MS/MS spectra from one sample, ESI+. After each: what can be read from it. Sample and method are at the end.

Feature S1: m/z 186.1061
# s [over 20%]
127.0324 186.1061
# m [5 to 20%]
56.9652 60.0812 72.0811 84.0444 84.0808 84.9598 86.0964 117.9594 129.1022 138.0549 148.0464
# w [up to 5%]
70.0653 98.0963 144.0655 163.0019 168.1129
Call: Ion formula probably C8H16N3S+. The call may need more than this one scan. Retention 5.1 min.
Peaks: m/z 60.0812 C3H10N+; m/z 70.0653 C4H8N+; m/z 72.0811 C4H10N+; m/z 84.0808 C5H10N+; m/z 86.0964 C5H12N+; m/z 98.0963 C6H12N+ (C2H4N2S lost); m/z 127.0324 C5H7N2S+ (C3H9N lost); m/z 186.1061 C8H16N3S+ (precursor)

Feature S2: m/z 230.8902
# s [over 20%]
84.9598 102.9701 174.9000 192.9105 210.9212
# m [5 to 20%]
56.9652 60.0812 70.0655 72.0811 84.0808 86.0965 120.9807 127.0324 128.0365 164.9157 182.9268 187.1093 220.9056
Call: Likely inorganic or metal-containing ion. Retention 5.1 min.

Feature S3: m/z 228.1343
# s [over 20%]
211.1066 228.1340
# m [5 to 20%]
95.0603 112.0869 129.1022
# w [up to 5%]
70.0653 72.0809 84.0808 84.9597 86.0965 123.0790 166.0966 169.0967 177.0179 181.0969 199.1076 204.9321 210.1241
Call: Ion formula probably C10H18N3O3+. Retention 5.1 min.
Peaks: m/z 70.0653 C4H8N+; m/z 72.0809 C4H10N+; m/z 84.0808 C5H10N+; m/z 86.0965 C5H12N+; m/z 95.0603 C5H7N2+; m/z 112.0869 C5H10N3+; m/z 123.0790 C6H9N3+•; m/z 129.1022 C6H13N2O+ (C4H5NO2 lost); m/z 166.0966 C8H12N3O+ (C2H6O2 lost); m/z 169.0967 C8H13N2O2+ (C2H5NO lost); m/z 181.0969 C9H13N2O2+ (CH5NO lost); m/z 199.1076 C9H15N2O3+ (CH3N lost); m/z 210.1241 C10H16N3O2+ (H2O lost); m/z 228.1340 C10H18N3O3+ (precursor)

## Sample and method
Source given for the study: environmental samples
MS platform: Q Exactive
Method: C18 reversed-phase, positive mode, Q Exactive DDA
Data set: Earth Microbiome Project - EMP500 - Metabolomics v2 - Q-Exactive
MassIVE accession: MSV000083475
